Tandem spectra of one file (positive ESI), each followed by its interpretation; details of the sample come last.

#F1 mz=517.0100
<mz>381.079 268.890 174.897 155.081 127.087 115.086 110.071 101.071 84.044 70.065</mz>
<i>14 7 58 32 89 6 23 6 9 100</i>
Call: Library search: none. No confident formula. By mass alone: 115.086 C5H11N2O+, 101.071 C4H9N2O+, 84.044 C4H6NO+, 70.065 C4H8N+. Often a marker: 70.065 (proline immonium); isomers are possible. tR 0.3 min.

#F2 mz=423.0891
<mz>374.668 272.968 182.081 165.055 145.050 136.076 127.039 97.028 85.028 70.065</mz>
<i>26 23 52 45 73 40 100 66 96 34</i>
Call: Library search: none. No confident formula. By mass alone: 85.028 C4H5O2+, 70.065 C4H8N+. Often a marker: 70.065 (proline immonium); isomers are possible. tR 0.3 min.

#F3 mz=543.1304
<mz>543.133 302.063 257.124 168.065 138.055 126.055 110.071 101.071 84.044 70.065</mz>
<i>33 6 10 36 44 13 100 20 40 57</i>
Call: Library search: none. No confident formula. By mass alone: 126.055 C6H8NO2+, 101.071 C4H9N2O+, 84.044 C4H6NO+, 70.065 C4H8N+. Often a marker: 84.044 (glutamate or glutamine fragment), 70.065 (proline immonium); isomers are possible. tR 0.4 min.

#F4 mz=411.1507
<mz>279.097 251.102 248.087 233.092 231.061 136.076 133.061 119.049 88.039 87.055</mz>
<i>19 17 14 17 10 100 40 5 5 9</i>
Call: Tentatively Tyr-Asp-Asn, NC(=O)CC(NC(=O)C(CC(=O)O)NC(=O)C(N)Cc1ccc(O)cc1)C(=O)O or a related isomer (C17H22N4O8, [M+H]+). Likely class: Polypeptides. tR 0.4 min.
Structure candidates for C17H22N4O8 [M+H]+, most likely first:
  Tyr-Asp-Asn, NC(=O)CC(NC(=O)C(CC(=O)O)NC(=O)C(N)Cc1ccc(O)cc1)C(=O)O, p=64%
  none of these, p=36%
Annotated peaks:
  279.097 C13H15N2O5+
  251.102 C12H15N2O4+
  248.087 C8H14N3O6+
  233.092 C12H13N2O3+
  231.061 C8H11N2O6+
  136.076 C8H10NO+
  133.061 C4H9N2O3+
  119.049 C8H7O+
  88.039 C3H6NO2+
  87.055 C3H7N2O+

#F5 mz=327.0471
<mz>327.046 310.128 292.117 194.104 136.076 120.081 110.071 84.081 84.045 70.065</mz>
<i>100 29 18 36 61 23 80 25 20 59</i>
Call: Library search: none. No confident formula. By mass alone: 120.081 C8H10N+, 84.081 C5H10N+, 84.045 C4H6NO+, 70.065 C4H8N+. Often a marker: 120.081 (phenylalanine immonium), 84.081 (lysine or pipecolate immonium), 84.045 (glutamate or glutamine fragment); isomers are possible. tR 0.4 min.

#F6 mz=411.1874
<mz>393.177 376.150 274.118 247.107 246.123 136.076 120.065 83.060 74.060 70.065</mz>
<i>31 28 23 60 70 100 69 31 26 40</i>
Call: Tentatively Gln-Tyr-Thr, CC(O)C(NC(=O)C(Cc1ccc(O)cc1)NC(=O)C(N)CCC(N)=O)C(=O)O or a related isomer (C18H26N4O7, [M+H]+). tR 0.4 min.
Structure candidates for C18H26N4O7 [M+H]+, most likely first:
  Gln-Tyr-Thr, CC(O)C(NC(=O)C(Cc1ccc(O)cc1)NC(=O)C(N)CCC(N)=O)C(=O)O, p=67%
  none of these, p=33%
Annotated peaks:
  393.177 C18H25N4O6+ loss of H2O
  376.150 C18H22N3O6+ loss of H2O + NH3
  274.118 C14H16N3O3+
  247.107 C13H15N2O3+
  246.123 C13H16N3O2+
  136.076 C8H10NO+
  120.065 C4H10NO3+
  83.060 C4H7N2+
  74.060 C3H8NO+
  70.065 C4H8N+

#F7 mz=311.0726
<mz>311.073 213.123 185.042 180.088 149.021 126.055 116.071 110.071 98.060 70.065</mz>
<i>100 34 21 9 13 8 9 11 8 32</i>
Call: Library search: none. Candidate ion formulas, none certain: C10H19N2O5S2+ 0.34. Neutral losses: C6H10O5 to 149.021. By mass alone: 70.065 C4H8N+. Often a marker: 70.065 (proline immonium); isomers are possible. tR 0.6 min.

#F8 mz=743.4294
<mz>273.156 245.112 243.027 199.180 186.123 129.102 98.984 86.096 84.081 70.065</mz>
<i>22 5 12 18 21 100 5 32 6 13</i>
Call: Ion C33H59N8O11+, likely [M+H]+ of C33H58N8O11; structure open. tR 0.9 min.
Annotated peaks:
  199.180 C11H23N2O+
  186.123 C8H16N3O2+
  129.102 C6H13N2O+
  86.096 C5H12N+
  84.081 C5H10N+
  70.065 C4H8N+

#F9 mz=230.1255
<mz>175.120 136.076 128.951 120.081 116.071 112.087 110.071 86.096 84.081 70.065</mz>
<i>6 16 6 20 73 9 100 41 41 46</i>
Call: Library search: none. No confident formula. By mass alone: 120.081 C8H10N+, 112.087 C5H10N3+, 86.096 C5H12N+, 84.081 C5H10N+, 70.065 C4H8N+. Often a marker: 120.081 (phenylalanine immonium), 86.096 (leucine or isoleucine immonium), 84.081 (lysine or pipecolate immonium); isomers are possible. tR 1.1 min.

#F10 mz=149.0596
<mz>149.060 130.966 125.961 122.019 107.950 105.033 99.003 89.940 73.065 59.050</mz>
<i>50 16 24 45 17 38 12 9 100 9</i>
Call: Ion formula probably C9H9O2+. tR 1.5 min.

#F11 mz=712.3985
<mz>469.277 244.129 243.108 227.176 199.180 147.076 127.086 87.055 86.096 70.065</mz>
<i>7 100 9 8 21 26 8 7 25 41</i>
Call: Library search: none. No confident formula. By mass alone: 147.076 C5H11N2O3+, 87.055 C3H7N2O+, 86.096 C5H12N+, 70.065 C4H8N+. Often a marker: 86.096 (leucine or isoleucine immonium), 70.065 (proline immonium); isomers are possible. tR 1.9 min.

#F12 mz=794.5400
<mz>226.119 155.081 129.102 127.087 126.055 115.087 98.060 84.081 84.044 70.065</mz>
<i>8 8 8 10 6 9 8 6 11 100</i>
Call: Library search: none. No confident formula. By mass alone: 115.087 C5H11N2O+, 84.081 C5H10N+, 84.044 C4H6NO+, 70.065 C4H8N+. Often a marker: 70.065 (proline immonium); isomers are possible. tR 2.4 min.

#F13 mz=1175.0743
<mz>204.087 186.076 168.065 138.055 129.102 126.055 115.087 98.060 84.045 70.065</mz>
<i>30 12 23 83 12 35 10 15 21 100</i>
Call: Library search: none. No confident formula. By mass alone: 115.087 C5H11N2O+, 84.045 C4H6NO+, 70.065 C4H8N+. Often a marker: 84.045 (glutamate or glutamine fragment), 70.065 (proline immonium); isomers are possible. tR 2.5 min.

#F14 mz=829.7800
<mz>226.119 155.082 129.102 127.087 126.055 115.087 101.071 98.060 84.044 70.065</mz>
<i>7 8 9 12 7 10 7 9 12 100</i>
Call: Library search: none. No confident formula. By mass alone: 115.087 C5H11N2O+, 101.071 C4H9N2O+, 98.060 C5H8NO+, 84.044 C4H6NO+, 70.065 C4H8N+. Often a marker: 70.065 (proline immonium); isomers are possible. tR 2.6 min.

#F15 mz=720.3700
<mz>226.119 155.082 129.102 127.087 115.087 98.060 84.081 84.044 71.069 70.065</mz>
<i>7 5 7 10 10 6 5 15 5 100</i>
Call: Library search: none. No confident formula. By mass alone: 155.082 C7H11N2O2+, 115.087 C5H11N2O+, 84.081 C5H10N+, 84.044 C4H6NO+, 70.065 C4H8N+. Often a marker: 84.044 (glutamate or glutamine fragment), 70.065 (proline immonium); isomers are possible. tR 2.7 min.

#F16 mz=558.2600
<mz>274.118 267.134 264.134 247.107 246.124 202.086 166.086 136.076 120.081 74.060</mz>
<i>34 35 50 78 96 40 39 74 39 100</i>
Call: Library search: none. Candidate ion formulas, none certain: C32H36N3O6+ 0.21. By mass alone: 136.076 C8H10NO+, 120.081 C8H10N+, 74.060 C3H8NO+. Often a marker: 136.076 (tyrosine immonium), 120.081 (phenylalanine immonium); isomers are possible. tR 2.7 min.

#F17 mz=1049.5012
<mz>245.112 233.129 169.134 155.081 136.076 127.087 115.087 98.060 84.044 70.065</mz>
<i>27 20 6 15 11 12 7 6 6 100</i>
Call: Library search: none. No confident formula. By mass alone: 115.087 C5H11N2O+, 84.044 C4H6NO+, 70.065 C4H8N+. Often a marker: 70.065 (proline immonium); isomers are possible. tR 2.8 min.

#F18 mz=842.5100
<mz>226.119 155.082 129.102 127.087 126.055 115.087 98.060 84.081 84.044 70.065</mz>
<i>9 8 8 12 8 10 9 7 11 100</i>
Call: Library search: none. No confident formula. By mass alone: 115.087 C5H11N2O+, 84.081 C5H10N+, 84.044 C4H6NO+, 70.065 C4H8N+. Often a marker: 70.065 (proline immonium); isomers are possible. tR 2.8 min.

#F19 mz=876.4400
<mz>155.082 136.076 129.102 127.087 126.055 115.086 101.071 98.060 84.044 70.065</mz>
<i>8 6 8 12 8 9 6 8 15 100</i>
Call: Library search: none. No confident formula. By mass alone: 136.076 C8H10NO+, 115.086 C5H11N2O+, 101.071 C4H9N2O+, 84.044 C4H6NO+, 70.065 C4H8N+. Often a marker: 70.065 (proline immonium); isomers are possible. tR 2.9 min.

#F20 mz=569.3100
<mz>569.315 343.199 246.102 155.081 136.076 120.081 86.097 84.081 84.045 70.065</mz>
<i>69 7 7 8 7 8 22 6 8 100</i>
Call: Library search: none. No confident formula. By mass alone: 136.076 C8H10NO+, 120.081 C8H10N+, 86.097 C5H12N+, 84.081 C5H10N+, 84.045 C4H6NO+, 70.065 C4H8N+. Often a marker: 86.097 (leucine or isoleucine immonium), 70.065 (proline immonium); isomers are possible. tR 3.0 min.

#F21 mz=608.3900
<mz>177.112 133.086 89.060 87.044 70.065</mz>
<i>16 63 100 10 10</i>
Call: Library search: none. Candidate ion formulas, none certain: C32H54N3O8+ 0.70. Under C32H54N3O8+: main product ions: 87.044 C4H7O2+, 70.065 C4H8N+. tR 3.0 min.

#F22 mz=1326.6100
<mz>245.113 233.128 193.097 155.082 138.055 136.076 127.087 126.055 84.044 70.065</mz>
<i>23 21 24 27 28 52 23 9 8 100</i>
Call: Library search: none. No confident formula. By mass alone: 138.055 C7H8NO2+, 127.087 C6H11N2O+, 126.055 C6H8NO2+, 84.044 C4H6NO+, 70.065 C4H8N+. Often a marker: 70.065 (proline immonium); isomers are possible. tR 3.1 min.

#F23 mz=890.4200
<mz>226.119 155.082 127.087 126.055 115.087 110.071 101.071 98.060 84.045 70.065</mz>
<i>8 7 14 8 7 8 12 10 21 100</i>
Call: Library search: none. No confident formula. By mass alone: 126.055 C6H8NO2+, 115.087 C5H11N2O+, 101.071 C4H9N2O+, 98.060 C5H8NO+, 84.045 C4H6NO+, 70.065 C4H8N+. Often a marker: 84.045 (glutamate or glutamine fragment), 70.065 (proline immonium); isomers are possible. tR 3.1 min.

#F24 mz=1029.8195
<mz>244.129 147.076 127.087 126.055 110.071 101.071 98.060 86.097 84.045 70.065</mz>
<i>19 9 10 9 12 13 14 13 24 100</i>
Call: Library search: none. No confident formula. By mass alone: 147.076 C5H11N2O3+, 127.087 C6H11N2O+, 126.055 C6H8NO2+, 101.071 C4H9N2O+, 86.097 C5H12N+, 84.045 C4H6NO+, 70.065 C4H8N+. Often a marker: 84.045 (glutamate or glutamine fragment), 70.065 (proline immonium); isomers are possible. tR 3.1 min.

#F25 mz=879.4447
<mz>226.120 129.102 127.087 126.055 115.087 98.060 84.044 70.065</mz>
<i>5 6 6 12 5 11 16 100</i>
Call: Ion C38H64N8NaO14+, likely [M+Na]+ of C38H64N8O14; structure open. Another ion of the same compound would help confirm this. tR 3.2 min.
Annotated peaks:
  129.102 C6H13N2O+
  127.087 C6H11N2O+
  126.055 C6H8NO2+
  115.087 C5H11N2O+
  98.060 C5H8NO+
  84.044 C4H6NO+
  70.065 C4H8N+

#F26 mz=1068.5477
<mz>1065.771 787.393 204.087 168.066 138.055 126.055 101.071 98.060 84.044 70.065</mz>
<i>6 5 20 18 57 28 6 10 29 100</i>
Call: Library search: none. No confident formula. By mass alone: 101.071 C4H9N2O+, 84.044 C4H6NO+, 70.065 C4H8N+. Often a marker: 84.044 (glutamate or glutamine fragment), 70.065 (proline immonium); isomers are possible. tR 3.3 min.

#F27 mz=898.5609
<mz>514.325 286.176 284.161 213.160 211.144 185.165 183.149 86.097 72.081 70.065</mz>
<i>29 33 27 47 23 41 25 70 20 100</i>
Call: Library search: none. No confident formula. By mass alone: 86.097 C5H12N+, 72.081 C4H10N+, 70.065 C4H8N+. Often a marker: 86.097 (leucine or isoleucine immonium), 70.065 (proline immonium); isomers are possible. tR 3.6 min.

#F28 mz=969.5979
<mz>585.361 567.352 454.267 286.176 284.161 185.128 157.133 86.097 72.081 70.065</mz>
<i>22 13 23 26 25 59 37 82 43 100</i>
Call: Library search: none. No confident formula. By mass alone: 86.097 C5H12N+, 72.081 C4H10N+, 70.065 C4H8N+. Often a marker: 86.097 (leucine or isoleucine immonium), 70.065 (proline immonium); isomers are possible. tR 3.7 min.

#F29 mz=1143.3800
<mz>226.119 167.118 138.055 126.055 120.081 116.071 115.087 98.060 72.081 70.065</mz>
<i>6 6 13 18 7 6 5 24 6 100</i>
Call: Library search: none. No confident formula. By mass alone: 167.118 C9H15N2O+, 138.055 C7H8NO2+, 120.081 C8H10N+, 116.071 C5H10NO2+, 72.081 C4H10N+, 70.065 C4H8N+. Often a marker: 70.065 (proline immonium); isomers are possible. tR 4.1 min.

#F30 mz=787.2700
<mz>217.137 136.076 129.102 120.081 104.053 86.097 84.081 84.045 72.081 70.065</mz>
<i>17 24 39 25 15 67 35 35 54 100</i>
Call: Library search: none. No confident formula. By mass alone: 129.102 C6H13N2O+, 120.081 C8H10N+, 86.097 C5H12N+, 84.081 C5H10N+, 84.045 C4H6NO+, 72.081 C4H10N+, 70.065 C4H8N+. Often a marker: 120.081 (phenylalanine immonium), 86.097 (leucine or isoleucine immonium), 84.081 (lysine or pipecolate immonium); isomers are possible. tR 4.1 min.

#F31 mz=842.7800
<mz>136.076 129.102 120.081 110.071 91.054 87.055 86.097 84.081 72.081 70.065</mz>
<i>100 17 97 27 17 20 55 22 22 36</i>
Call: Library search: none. No confident formula. By mass alone: 120.081 C8H10N+, 91.054 C7H7+, 87.055 C3H7N2O+, 86.097 C5H12N+, 84.081 C5H10N+, 72.081 C4H10N+, 70.065 C4H8N+. Often a marker: 120.081 (phenylalanine immonium), 91.054 (benzyl or tropylium), 86.097 (leucine or isoleucine immonium); isomers are possible. tR 4.2 min.

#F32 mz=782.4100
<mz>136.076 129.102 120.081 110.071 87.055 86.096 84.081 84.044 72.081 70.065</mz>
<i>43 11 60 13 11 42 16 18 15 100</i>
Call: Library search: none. No confident formula. By mass alone: 120.081 C8H10N+, 87.055 C3H7N2O+, 86.096 C5H12N+, 84.081 C5H10N+, 84.044 C4H6NO+, 72.081 C4H10N+, 70.065 C4H8N+. Often a marker: 120.081 (phenylalanine immonium), 86.096 (leucine or isoleucine immonium), 84.081 (lysine or pipecolate immonium); isomers are possible. tR 4.4 min.

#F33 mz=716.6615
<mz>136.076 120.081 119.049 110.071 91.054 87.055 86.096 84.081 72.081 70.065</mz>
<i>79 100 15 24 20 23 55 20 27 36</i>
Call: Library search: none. No confident formula. By mass alone: 120.081 C8H10N+, 110.071 C5H8N3+, 91.054 C7H7+, 87.055 C3H7N2O+, 86.096 C5H12N+, 84.081 C5H10N+, 72.081 C4H10N+, 70.065 C4H8N+. Often a marker: 120.081 (phenylalanine immonium), 110.071 (histidine immonium), 91.054 (benzyl or tropylium); isomers are possible. tR 4.4 min.

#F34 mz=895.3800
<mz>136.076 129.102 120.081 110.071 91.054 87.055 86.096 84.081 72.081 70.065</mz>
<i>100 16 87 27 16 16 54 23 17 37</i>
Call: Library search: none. No confident formula. By mass alone: 120.081 C8H10N+, 91.054 C7H7+, 87.055 C3H7N2O+, 86.096 C5H12N+, 84.081 C5H10N+, 72.081 C4H10N+, 70.065 C4H8N+. Often a marker: 120.081 (phenylalanine immonium), 91.054 (benzyl or tropylium), 86.096 (leucine or isoleucine immonium); isomers are possible. tR 4.4 min.

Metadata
Organism or sample type: Homo sapiens
Acquired on: Q Exactive
Preparation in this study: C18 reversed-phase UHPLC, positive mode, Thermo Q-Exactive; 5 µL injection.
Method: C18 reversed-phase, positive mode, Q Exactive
Time: 16:00
Study: SEED - - part 1 Jan 2018
